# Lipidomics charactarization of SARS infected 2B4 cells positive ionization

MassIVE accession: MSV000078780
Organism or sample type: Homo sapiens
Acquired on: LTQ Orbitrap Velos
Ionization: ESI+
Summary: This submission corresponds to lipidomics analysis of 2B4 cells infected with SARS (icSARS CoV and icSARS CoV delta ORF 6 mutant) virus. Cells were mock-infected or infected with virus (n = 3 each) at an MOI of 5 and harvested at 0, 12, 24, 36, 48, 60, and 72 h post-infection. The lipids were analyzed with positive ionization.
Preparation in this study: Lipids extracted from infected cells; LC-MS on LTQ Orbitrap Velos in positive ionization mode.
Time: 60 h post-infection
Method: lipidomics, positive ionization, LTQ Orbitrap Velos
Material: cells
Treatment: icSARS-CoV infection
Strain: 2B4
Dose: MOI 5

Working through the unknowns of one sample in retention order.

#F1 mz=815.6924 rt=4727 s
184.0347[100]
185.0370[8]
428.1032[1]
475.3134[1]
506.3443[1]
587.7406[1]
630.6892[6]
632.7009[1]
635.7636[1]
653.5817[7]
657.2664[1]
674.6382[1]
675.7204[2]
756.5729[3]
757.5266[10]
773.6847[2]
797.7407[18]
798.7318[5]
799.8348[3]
Tentatively the lipid SM 42:1;O2 (C47H95N2O6P, [M+H]+). This scan alone may not settle the call.
Annotated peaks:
  184.0347 C4H11NO5P+
  630.6892 C44H88N+

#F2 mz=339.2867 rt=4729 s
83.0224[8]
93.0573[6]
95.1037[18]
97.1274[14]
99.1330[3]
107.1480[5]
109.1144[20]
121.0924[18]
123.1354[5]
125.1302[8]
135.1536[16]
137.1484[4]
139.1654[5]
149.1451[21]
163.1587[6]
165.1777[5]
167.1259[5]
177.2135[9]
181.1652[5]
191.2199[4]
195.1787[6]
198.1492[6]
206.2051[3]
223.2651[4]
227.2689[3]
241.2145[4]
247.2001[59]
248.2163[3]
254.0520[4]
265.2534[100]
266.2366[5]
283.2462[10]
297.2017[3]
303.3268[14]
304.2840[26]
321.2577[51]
Composition C21H39O3+; not identified further. This scan alone may not settle the call. Some main peaks are unassigned, so the spectrum may be mixed.

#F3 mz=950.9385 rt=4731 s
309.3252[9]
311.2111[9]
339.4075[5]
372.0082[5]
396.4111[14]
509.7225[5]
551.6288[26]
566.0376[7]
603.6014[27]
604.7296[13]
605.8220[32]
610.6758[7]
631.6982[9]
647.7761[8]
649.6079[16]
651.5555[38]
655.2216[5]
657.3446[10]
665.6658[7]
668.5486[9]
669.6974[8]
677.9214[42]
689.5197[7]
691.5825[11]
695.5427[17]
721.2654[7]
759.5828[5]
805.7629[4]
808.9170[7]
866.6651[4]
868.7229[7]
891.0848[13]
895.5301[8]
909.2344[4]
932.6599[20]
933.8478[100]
Tentative composition C61H124NO5+. This scan alone may not settle the call. Some main peaks are unassigned, so the spectrum may be mixed.

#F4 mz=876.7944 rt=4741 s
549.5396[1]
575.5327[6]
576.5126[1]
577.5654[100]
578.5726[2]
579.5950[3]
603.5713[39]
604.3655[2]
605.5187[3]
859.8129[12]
Tentative composition C55H106NO6+. This scan alone may not settle the call.

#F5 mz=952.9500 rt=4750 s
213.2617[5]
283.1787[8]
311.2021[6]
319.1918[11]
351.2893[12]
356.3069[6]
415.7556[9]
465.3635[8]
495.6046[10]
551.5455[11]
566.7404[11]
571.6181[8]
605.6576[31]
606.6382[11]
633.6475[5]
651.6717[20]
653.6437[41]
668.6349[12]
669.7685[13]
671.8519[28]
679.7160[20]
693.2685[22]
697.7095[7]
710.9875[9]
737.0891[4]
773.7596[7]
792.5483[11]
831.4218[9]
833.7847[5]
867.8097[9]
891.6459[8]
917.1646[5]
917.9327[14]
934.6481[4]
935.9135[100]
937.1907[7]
Tentative composition C61H124NO5+. The selected precursor is its M+2 isotope peak.

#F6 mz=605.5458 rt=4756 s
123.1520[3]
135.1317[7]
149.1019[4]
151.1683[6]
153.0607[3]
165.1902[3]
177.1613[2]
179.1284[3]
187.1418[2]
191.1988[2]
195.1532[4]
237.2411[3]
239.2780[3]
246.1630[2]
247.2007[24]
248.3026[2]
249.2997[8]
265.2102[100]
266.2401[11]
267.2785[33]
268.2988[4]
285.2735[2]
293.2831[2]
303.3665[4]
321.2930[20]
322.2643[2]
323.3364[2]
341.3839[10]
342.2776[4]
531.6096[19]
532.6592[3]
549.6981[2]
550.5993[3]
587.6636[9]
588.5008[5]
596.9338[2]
Tentative composition C39H73O4+. This scan alone may not settle the call.

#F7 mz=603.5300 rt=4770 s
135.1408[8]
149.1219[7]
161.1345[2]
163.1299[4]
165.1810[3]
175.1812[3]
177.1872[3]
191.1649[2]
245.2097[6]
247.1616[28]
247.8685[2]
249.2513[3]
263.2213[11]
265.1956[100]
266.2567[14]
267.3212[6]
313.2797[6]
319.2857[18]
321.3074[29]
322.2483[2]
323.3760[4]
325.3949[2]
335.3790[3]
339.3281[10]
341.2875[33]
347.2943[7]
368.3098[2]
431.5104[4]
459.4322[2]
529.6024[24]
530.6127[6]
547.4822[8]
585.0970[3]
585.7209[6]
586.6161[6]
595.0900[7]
C39H71O4+; most likely C39H72O5 as [M+H-H2O]+. No structure assigned. This scan alone may not settle the call.
Annotated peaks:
  245.2097 C14H29O3+
  263.2213 C14H31O4+
  265.1956 C20H25+
  319.2857 C18H39O4+
  339.3281 C22H43O2+
  347.2943 C23H39O2+

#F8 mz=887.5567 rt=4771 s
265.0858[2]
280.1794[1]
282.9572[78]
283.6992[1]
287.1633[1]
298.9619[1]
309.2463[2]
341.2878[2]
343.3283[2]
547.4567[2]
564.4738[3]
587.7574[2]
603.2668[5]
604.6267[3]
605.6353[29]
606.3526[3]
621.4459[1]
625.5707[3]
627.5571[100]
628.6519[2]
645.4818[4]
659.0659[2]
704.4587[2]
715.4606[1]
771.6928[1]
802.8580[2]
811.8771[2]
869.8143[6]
Composition C45H85NaO13P+; not identified further. This scan alone may not settle the call.

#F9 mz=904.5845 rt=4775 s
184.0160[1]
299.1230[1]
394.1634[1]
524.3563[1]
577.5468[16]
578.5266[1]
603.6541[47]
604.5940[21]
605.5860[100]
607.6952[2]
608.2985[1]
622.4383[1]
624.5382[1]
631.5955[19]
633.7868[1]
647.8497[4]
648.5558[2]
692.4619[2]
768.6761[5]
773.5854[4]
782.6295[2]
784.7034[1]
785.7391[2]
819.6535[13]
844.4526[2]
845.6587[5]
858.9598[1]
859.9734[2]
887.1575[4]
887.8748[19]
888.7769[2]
Tentative composition C47H87NO13P+.
Annotated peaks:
  605.5860 C40H77O3+

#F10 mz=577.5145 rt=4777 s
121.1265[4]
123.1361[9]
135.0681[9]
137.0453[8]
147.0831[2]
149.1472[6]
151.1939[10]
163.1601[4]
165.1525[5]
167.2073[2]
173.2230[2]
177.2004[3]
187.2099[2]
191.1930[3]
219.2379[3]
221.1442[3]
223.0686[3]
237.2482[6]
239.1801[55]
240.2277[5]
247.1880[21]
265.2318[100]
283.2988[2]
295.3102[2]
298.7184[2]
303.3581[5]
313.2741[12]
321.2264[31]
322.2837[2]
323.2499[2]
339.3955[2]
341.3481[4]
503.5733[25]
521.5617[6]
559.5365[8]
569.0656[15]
Composition C37H69O4+; not identified further. This scan alone may not settle the call.

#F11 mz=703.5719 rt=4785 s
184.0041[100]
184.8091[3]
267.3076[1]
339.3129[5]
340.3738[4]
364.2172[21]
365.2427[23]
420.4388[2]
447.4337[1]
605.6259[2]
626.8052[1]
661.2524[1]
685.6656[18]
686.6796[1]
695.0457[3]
Tentative formulas, best first: C39H80N2O6P+ (score 0.13, explains 61%). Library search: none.

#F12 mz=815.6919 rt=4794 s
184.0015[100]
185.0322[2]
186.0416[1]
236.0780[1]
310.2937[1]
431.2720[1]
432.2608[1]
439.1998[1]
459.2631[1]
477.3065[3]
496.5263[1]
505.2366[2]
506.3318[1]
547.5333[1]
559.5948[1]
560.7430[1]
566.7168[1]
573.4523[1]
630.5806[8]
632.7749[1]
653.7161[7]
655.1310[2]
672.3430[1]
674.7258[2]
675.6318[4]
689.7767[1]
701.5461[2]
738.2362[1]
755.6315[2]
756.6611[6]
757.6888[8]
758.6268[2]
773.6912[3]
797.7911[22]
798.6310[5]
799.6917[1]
Tentative composition C47H96N2O6P+. This scan alone may not settle the call.

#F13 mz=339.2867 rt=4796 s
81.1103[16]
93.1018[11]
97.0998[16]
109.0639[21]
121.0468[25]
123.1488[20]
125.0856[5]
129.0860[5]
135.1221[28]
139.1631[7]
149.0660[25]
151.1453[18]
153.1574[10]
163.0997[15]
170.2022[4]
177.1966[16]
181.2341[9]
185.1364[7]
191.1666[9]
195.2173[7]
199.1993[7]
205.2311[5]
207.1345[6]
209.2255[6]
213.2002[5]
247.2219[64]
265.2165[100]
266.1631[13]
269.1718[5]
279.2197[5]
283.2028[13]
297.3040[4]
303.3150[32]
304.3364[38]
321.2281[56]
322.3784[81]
Composition C21H39O3+; not identified further. This scan alone may not settle the call. Some main peaks are unassigned, so the spectrum may be mixed.

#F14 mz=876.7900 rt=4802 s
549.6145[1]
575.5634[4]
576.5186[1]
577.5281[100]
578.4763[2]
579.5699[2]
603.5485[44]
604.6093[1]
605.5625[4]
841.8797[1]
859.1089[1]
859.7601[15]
Tentative composition C55H106NO6+. This scan alone may not settle the call.

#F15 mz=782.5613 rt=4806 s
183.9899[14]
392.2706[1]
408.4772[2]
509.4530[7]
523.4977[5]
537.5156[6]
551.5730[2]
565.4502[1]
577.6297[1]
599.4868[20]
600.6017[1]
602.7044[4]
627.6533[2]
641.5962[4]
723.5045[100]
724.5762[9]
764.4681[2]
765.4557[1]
Tentative composition C42H82NNaO8P+. Some main peaks are unassigned, so the spectrum may be mixed.

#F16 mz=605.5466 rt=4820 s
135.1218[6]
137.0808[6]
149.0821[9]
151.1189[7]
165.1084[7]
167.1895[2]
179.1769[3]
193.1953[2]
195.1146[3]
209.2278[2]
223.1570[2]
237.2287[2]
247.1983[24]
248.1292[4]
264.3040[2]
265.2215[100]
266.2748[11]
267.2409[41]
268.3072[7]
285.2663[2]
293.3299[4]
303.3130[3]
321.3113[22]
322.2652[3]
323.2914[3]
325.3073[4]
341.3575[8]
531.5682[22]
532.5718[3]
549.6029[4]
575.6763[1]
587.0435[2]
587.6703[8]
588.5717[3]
Composition C39H73O4+; not identified further. This scan alone may not settle the call.
